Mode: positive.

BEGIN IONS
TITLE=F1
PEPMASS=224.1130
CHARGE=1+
178.1341 100
206.1027 90 C8H16NO5+ (loss of H2O)
74.0604 87 C3H8NO+ (loss of C5H10O5)
151.1232 86
95.0604 53
188.0920 48 C8H14NO4+ (loss of 2 H2O)
86.0602 34 C4H8NO+ (loss of C4H10O5)
158.0814 23 C7H12NO3+ (loss of CH6O3)
84.0810 23 C5H10N+ (loss of C3H8O6)
97.0284 13 C5H5O2+ (loss of C3H13NO4)
180.1496 12
224.1133 11 C8H18NO6+ precursor
136.0484 11
104.9924 11
128.0708 11 C6H10NO2+ (loss of C2H8O4)
163.1232 10
70.0655 10 C4H8N+ (loss of C4H10O6)
62.0605 10 C2H8NO+ (loss of C6H10O5)
87.0442 9 C4H7O2+ (loss of C4H11NO4)
56.0500 9 C3H6N+ (loss of C5H12O6)
86.0966 9 C5H12N+ (loss of C3H6O6)
98.0601 8 C5H8NO+ (loss of C3H10O5)
170.0814 8 C8H12NO3+ (loss of 3 H2O)
72.0812 8 C4H10N+ (loss of C4H8O6)
130.0865 7 C6H12NO2+ (loss of C2H6O4)
122.0714 6
207.1100 5
126.0552 5 C6H8NO2+ (loss of C2H10O4)
166.0975 5
83.0607 5
112.0871 5
127.0391 5 C6H7O3+ (loss of C2H11NO3)
142.0864 5 C7H12NO2+ (loss of CH6O4)
199.9902 5
172.9528 4
179.1182 4
END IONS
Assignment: C8H18NO6+; most likely C8H17NO6 as [M+H]+. No structure assigned. Class: Organooxygen compounds. Confidence 0.95. RT = 0.3 min.
Structure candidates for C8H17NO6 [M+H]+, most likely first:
O=CC(NCCO)C(O)C(O)C(O)CO (in silico) 9%
3-(2-hydroxyethylamino)-6-(hydroxymethyl)oxane-2,4,5-triol, OCCNC1C(O)OC(CO)C(O)C1O 3%
not listed 88%

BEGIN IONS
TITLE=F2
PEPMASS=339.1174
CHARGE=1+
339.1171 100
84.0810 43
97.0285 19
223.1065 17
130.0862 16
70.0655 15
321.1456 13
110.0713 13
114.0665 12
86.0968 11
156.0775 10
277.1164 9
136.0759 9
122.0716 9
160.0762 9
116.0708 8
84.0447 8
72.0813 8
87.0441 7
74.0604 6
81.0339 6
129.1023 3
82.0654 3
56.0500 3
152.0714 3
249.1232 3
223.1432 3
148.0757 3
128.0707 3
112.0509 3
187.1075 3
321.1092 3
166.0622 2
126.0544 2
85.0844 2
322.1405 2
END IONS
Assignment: Ranked ion formulas (unconfirmed): C9H20N6O6P+, score 0.23. Small ions: 152.0714 C8H10NO2+, 136.0759 C8H10NO+, 128.0707 C6H10NO2+, 116.0708 C5H10NO2+, 110.0713 C5H8N3+, 87.0441 C4H7O2+, 86.0968 C5H12N+, 84.0810 C5H10N+, 84.0447 C4H6NO+, 82.0654 C5H8N+, 81.0339 C5H5O+, 74.0604 C3H8NO+, 72.0813 C4H10N+, 70.0655 C4H8N+, 56.0500 C3H6N+. RT = 0.4 min

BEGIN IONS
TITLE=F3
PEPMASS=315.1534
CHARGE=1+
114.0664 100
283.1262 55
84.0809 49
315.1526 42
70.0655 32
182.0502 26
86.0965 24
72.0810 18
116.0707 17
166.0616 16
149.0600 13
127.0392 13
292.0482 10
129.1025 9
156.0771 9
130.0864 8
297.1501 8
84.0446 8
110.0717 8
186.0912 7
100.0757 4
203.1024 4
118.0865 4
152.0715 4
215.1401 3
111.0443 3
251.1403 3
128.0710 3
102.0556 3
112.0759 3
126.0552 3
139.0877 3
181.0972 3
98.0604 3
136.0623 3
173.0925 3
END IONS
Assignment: Small ions: 130.0864 C6H12NO2+, 129.1025 C6H13N2O+, 127.0392 C6H7O3+, 116.0707 C5H10NO2+, 114.0664 C4H8N3O+, 86.0965 C5H12N+, 84.0809 C5H10N+, 84.0446 C4H6NO+, 72.0810 C4H10N+, 70.0655 C4H8N+. RT = 0.5 min

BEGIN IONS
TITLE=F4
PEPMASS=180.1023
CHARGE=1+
120.0809 100 C8H10N+ (loss of C2H4O2)
138.0915 46 C8H12NO+ (loss of C2H2O)
111.9683 20
180.1015 11 C10H14NO2+ precursor
129.9790 11
110.0963 8 C7H12N+ (loss of C3H2O2)
84.0809 7 C5H10N+ (loss of C5H4O2)
121.0652 7 C8H9O+ (loss of C2H5NO)
157.9740 6
86.0967 5
129.1025 5
134.0964 5 C9H12N+ (loss of CH2O2)
137.0599 4 C8H9O2+ (loss of C2H5N)
139.9827 4
164.0709 4
139.9636 4
93.0700 3
139.0397 3
70.0656 2
163.1233 2
121.0843 2
103.0543 2
56.9653 1
84.9598 1
107.0491 1
174.9851 1
123.0915 1
152.0700 1
162.1282 1
110.0899 1
163.0754 1
108.0448 1
131.0495 1
91.0542 1
155.9749 1
END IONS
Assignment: [M+H]+ of C10H13NO2; best candidate, uncertain: Methyl l-phenylalaninate, COC(=O)C(N)Cc1ccccc1. Confidence 0.68. RT = 0.6 min.
Structure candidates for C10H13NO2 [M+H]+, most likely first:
Methyl l-phenylalaninate, COC(=O)C(N)Cc1ccccc1 68%
not listed 32%

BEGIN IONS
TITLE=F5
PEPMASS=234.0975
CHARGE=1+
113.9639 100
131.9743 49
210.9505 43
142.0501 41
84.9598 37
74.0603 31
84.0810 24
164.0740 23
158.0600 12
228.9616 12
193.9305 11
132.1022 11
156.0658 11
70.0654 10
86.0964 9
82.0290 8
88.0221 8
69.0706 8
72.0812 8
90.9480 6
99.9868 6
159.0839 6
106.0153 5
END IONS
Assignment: Small ions: 156.0658 C7H10NO3+, 142.0501 C6H8NO3+, 132.1022 C6H14NO2+, 86.0964 C5H12N+, 84.0810 C5H10N+, 82.0290 C4H4NO+, 74.0603 C3H8NO+, 72.0812 C4H10N+, 70.0654 C4H8N+, 69.0706 C5H9+. RT = 0.8 min

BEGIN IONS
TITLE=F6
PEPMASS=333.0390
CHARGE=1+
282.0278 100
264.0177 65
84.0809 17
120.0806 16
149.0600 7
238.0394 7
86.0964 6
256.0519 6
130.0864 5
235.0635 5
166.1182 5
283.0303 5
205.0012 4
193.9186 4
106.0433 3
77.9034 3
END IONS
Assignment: Ranked ion formulas (unconfirmed): C11H13N2O8S+, score 0.83. If right, neutral C11H12N2O8S, [M+H]+. If C11H13N2O8S+: fragments: 264.0177 C8H10NO7S+, 205.0012 C3H9O8S+, 149.0600 C9H9O2+, 120.0806 C8H10N+, 84.0809 C5H10N+. RT = 1.5 min

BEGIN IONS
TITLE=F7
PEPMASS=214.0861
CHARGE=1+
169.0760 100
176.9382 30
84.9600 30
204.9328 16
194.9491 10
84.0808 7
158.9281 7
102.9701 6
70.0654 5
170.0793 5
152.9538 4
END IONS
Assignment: Best ion formula, uncertain: C13H12NO2+. This ion alone may not settle the call. Much of the strong signal is not assigned to this ion. RT = 1.8 min

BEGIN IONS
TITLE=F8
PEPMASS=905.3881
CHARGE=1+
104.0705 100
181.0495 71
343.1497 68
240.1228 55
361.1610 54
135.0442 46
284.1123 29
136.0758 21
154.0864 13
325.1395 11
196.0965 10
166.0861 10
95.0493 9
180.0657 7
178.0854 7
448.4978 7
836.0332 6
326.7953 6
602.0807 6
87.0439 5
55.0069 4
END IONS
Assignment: Small ions: 104.0705 C4H10NO2+, 95.0493 C6H7O+, 87.0439 C4H7O2+. RT = 2.2 min

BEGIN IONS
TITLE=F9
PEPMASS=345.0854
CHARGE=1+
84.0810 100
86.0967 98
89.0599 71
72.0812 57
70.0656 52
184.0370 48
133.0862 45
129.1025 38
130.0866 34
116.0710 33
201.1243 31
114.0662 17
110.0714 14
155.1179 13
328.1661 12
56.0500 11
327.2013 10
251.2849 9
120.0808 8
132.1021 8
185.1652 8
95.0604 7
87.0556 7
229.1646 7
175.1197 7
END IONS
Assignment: Best ion formula, uncertain: C18H14N2NaO4+. This ion alone may not settle the call. RT = 2.3 min

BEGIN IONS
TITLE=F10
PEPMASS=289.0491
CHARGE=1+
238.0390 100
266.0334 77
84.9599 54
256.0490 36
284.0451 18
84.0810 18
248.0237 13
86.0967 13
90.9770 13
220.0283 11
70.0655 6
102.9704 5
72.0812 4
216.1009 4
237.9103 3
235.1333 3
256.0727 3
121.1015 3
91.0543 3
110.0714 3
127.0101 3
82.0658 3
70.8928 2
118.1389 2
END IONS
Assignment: Small ions: 86.0967 C5H12N+, 84.0810 C5H10N+, 70.0655 C4H8N+. RT = 2.5 min

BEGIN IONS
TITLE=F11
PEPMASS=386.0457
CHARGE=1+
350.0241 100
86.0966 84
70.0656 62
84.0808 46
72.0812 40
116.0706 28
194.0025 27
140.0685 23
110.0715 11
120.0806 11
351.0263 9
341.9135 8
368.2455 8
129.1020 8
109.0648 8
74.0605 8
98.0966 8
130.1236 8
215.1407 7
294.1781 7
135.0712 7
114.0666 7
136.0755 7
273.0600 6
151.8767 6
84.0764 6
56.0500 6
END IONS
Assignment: Neutral losses: 2 H2O to 350.0241. Small ions: 130.1236 C7H16NO+, 120.0806 C8H10N+, 116.0706 C5H10NO2+, 110.0715 C5H8N3+, 98.0966 C6H12N+, 86.0966 C5H12N+, 84.0808 C5H10N+, 74.0605 C3H8NO+, 72.0812 C4H10N+, 70.0656 C4H8N+, 56.0500 C3H6N+. RT = 2.6 min

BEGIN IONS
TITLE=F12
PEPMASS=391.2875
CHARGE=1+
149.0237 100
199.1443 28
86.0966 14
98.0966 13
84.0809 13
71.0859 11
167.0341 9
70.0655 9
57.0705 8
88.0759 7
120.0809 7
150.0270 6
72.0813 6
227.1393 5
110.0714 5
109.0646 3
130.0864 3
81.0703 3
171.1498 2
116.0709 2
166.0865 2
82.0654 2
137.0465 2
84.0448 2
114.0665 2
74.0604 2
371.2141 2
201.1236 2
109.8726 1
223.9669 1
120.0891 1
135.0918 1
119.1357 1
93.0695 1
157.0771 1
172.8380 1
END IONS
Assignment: Small ions: 120.0809 C8H10N+, 98.0966 C6H12N+, 88.0759 C4H10NO+, 86.0966 C5H12N+, 84.0809 C5H10N+, 72.0813 C4H10N+, 71.0859 C5H11+, 70.0655 C4H8N+, 57.0705 C4H9+. RT = 2.8 min

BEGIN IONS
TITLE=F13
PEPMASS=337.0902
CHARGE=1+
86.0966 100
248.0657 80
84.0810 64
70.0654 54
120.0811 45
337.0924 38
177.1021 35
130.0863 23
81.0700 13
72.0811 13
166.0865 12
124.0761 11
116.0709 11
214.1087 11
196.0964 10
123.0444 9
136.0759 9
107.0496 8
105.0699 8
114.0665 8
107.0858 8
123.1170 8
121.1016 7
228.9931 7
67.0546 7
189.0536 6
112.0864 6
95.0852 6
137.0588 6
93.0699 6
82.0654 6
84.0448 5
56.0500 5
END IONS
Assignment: Small ions: 136.0759 C8H10NO+, 124.0761 C7H10NO+, 123.1170 C9H15+, 123.0444 C7H7O2+, 121.1016 C9H13+, 120.0811 C8H10N+, 116.0709 C5H10NO2+, 112.0864 C5H10N3+, 107.0858 C8H11+, 107.0496 C7H7O+, 105.0699 C8H9+, 95.0852 C7H11+, 93.0699 C7H9+, 86.0966 C5H12N+, 84.0810 C5H10N+, 84.0448 C4H6NO+, 82.0654 C5H8N+, 81.0700 C6H9+, 72.0811 C4H10N+, 70.0654 C4H8N+, 67.0546 C5H7+, 56.0500 C3H6N+. RT = 2.8 min

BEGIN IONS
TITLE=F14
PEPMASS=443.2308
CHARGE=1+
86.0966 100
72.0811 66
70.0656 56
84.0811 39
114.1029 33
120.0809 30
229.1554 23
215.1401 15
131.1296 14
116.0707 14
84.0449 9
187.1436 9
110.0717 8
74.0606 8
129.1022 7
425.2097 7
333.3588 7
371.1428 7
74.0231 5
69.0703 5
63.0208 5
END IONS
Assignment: Small ions: 131.1296 C5H15N4+, 120.0809 C8H10N+, 116.0707 C5H10NO2+, 86.0966 C5H12N+, 84.0811 C5H10N+, 84.0449 C4H6NO+, 74.0606 C3H8NO+, 74.0231 C2H4NO2+, 72.0811 C4H10N+, 70.0656 C4H8N+, 69.0703 C5H9+. RT = 3.1 min

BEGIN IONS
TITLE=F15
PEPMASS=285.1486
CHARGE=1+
133.0651 100 C9H9O+ (loss of C9H12O2)
173.0968 41 C12H13O+ (loss of C6H8O2)
107.0494 29 C7H7O+ (loss of C11H14O2)
261.0425 29
154.0863 28
147.0807 26 C10H11O+ (loss of C8H10O2)
239.1073 25 C16H15O2+ (loss of C2H6O)
191.1066 11 C12H15O2+ (loss of C6H6O)
206.0810 10
81.0703 10 C6H9+
84.0811 9
105.0701 9 C8H9+ (loss of C10H12O3)
245.0707 8
121.0649 8 C8H9O+ (loss of C10H12O2)
262.0450 7
86.0966 7
119.0854 6 C9H11+ (loss of C9H10O3)
107.0856 6 C8H11+ (loss of C10H10O3)
237.2411 6
173.1296 6
END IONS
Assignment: C18H21O3+; most likely C18H20O3 as [M+H]+. No structure assigned. Confidence 0.81. RT = 3.2 min.
Structure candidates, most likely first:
CC1c2cc(CCCO)ccc2OC1c1ccc(O)cc1 as [M+H]+ 7%
Enterodiol, OCC(Cc1cccc(O)c1)C(CO)Cc1cccc(O)c1 as [M+H-H2O]+ 5%
not listed 88%

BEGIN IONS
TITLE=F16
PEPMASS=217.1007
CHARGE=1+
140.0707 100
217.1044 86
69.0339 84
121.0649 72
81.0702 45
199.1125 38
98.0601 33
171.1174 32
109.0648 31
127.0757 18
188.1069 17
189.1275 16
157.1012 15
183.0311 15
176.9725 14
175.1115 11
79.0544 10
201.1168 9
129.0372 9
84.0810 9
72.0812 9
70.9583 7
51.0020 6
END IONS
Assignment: Ranked ion formulas (unconfirmed): C9H17N2O2S+, score 0.34. Small ions: 140.0707 C7H10NO2+, 127.0757 C7H11O2+, 98.0601 C5H8NO+, 84.0810 C5H10N+, 81.0702 C6H9+, 79.0544 C6H7+, 72.0812 C4H10N+, 69.0339 C4H5O+. RT = 3.2 min
